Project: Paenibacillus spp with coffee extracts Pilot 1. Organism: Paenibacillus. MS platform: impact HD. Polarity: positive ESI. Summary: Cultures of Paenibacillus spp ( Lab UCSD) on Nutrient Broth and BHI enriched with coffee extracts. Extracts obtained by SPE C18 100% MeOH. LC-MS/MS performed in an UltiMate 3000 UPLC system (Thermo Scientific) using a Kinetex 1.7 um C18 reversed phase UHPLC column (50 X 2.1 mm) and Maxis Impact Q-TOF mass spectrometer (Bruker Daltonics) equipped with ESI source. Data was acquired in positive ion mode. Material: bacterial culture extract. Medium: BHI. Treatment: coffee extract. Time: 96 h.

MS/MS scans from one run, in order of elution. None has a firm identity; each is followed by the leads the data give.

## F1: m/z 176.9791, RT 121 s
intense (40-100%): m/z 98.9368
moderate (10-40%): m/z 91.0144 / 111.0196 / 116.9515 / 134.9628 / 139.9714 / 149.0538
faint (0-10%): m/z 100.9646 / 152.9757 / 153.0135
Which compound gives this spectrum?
Likely inorganic or metal-containing ion.

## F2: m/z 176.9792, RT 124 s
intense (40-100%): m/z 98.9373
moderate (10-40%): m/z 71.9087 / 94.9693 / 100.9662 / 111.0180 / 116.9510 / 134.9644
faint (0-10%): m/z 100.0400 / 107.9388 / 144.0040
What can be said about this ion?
Likely inorganic or metal-containing ion.

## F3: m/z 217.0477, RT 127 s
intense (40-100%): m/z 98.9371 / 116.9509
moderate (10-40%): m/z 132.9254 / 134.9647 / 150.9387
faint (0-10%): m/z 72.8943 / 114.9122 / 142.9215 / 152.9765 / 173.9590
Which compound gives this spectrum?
Likely inorganic or metal-containing ion.

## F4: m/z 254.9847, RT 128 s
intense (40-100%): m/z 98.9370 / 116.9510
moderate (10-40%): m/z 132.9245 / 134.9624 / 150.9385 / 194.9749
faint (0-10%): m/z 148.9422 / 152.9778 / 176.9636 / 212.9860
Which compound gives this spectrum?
Likely inorganic or metal-containing ion.

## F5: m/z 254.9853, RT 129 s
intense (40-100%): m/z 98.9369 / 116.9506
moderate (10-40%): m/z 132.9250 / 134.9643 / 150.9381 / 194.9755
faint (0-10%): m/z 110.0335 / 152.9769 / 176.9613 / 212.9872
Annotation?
Likely inorganic or metal-containing ion.

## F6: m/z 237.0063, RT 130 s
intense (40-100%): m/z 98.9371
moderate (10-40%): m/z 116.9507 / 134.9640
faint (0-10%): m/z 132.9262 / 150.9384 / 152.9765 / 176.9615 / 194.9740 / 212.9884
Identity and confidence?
Likely inorganic or metal-containing ion.

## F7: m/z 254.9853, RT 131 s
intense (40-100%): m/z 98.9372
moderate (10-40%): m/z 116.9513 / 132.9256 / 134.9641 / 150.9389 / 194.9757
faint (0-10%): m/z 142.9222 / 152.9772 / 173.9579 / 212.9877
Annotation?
Likely inorganic or metal-containing ion.

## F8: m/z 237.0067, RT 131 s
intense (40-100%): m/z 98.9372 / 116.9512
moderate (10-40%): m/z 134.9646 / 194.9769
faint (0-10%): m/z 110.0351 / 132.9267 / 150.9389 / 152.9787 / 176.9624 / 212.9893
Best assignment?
Likely inorganic or metal-containing ion.

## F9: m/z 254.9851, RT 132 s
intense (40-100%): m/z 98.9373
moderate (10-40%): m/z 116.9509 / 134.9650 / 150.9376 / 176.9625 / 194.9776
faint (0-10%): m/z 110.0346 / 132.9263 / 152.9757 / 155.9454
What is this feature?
Likely inorganic or metal-containing ion.

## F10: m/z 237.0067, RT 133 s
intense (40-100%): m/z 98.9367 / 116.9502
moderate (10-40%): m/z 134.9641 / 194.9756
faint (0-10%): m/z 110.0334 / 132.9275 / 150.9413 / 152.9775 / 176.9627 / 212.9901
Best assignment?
Likely inorganic or metal-containing ion.

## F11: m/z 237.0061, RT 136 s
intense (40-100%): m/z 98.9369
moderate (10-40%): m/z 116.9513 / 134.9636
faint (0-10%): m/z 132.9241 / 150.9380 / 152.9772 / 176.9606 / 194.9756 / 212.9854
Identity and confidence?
Likely inorganic or metal-containing ion.

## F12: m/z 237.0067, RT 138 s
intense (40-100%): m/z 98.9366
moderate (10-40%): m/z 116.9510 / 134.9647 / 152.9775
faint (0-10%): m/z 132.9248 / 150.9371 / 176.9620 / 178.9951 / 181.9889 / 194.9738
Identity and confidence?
Likely inorganic or metal-containing ion.

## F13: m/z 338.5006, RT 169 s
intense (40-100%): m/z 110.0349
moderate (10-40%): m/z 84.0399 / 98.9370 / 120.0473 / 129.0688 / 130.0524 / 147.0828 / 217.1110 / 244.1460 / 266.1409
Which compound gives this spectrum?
Fragments with one fitting formula: 110.0349 C4H4N3O+.

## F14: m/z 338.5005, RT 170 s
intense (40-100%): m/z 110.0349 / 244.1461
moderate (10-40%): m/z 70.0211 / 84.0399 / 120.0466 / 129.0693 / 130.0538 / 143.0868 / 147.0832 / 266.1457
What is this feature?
Fragments with one fitting formula: 129.0693 C10H9+, 110.0349 C4H4N3O+.

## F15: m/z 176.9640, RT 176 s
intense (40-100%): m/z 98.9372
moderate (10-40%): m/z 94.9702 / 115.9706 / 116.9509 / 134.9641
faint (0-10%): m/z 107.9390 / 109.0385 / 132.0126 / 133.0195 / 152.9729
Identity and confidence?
Likely inorganic or metal-containing ion.

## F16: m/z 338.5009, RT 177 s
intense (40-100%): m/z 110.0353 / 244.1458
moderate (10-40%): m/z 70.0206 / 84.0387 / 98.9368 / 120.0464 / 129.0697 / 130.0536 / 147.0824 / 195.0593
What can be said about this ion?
Fragments with one fitting formula: 129.0697 C10H9+.

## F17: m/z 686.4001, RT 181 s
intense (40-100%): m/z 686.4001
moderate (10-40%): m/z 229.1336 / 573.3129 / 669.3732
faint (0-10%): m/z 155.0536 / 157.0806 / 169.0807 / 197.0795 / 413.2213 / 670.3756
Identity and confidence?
Precursor loses NH3 to 669.3732.

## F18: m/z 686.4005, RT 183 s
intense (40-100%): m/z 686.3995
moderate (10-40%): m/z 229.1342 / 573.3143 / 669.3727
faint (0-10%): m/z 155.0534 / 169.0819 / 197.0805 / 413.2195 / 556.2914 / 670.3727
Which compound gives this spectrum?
Precursor loses NH3 to 669.3727.

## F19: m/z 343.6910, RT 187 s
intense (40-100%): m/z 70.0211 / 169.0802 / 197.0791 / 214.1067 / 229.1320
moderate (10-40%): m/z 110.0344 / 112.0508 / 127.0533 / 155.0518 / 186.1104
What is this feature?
Fragments with one fitting formula: 110.0344 C4H4N3O+.

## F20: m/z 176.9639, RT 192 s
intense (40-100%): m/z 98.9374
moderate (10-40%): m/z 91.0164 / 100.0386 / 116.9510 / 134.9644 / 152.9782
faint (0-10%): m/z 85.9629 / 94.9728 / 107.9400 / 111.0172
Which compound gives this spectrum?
Likely inorganic or metal-containing ion.

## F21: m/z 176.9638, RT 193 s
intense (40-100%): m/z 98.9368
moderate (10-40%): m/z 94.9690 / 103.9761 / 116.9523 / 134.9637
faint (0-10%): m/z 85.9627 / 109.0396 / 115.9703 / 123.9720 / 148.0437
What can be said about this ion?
Likely inorganic or metal-containing ion.

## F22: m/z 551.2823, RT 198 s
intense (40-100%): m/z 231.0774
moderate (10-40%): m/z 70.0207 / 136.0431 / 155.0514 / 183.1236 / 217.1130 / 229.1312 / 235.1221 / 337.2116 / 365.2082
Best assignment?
Unknown.

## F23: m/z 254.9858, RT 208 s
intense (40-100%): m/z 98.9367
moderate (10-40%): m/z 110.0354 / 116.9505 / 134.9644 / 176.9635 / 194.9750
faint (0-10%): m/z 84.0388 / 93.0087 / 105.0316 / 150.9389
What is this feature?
Likely inorganic or metal-containing ion.

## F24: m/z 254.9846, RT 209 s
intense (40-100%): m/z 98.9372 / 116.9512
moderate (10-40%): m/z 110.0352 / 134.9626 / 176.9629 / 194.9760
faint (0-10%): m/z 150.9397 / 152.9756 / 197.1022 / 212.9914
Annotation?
Likely inorganic or metal-containing ion.

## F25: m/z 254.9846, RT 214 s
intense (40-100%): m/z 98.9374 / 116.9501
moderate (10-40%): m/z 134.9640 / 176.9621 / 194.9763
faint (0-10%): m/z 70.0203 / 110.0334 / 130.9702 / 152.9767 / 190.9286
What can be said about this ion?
Likely inorganic or metal-containing ion.

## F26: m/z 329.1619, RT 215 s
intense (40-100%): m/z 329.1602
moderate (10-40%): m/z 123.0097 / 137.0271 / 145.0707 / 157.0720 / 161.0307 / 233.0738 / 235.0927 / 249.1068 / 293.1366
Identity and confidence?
Not annotated.

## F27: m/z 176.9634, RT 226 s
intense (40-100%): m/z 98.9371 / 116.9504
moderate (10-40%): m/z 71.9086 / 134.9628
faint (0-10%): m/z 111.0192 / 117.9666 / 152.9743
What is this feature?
Likely inorganic or metal-containing ion.

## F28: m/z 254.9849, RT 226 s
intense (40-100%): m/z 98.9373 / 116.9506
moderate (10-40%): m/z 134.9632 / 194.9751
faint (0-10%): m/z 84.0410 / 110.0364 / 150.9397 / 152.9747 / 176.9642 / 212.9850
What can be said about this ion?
Likely inorganic or metal-containing ion.

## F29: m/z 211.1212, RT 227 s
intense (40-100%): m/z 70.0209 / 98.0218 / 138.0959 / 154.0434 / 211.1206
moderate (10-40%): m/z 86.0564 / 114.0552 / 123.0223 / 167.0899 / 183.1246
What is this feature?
No confident match or formula.

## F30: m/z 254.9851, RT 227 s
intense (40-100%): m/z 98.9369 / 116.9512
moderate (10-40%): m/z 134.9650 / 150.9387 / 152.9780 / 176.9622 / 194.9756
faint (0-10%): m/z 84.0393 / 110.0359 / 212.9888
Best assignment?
Likely inorganic or metal-containing ion.
